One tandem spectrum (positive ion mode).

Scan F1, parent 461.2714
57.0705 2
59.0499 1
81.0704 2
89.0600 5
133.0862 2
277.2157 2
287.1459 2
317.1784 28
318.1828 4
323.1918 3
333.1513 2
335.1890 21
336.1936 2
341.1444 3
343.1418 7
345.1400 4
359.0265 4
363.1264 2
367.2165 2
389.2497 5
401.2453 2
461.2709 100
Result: Fragments with one fitting formula: 133.0862 C6H13O3+, 89.0600 C4H9O2+, 81.0704 C6H9+, 59.0499 C3H7O+, 57.0705 C4H9+. Eluted at 26.7 min.

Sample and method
Species: Bathymodiolus puteoserpentis
Mass spectrometer: Q Exactive
Preparation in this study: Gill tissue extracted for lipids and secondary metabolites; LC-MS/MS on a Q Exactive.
Material: gill tissue
Study: Bathymodiolus comp
Repository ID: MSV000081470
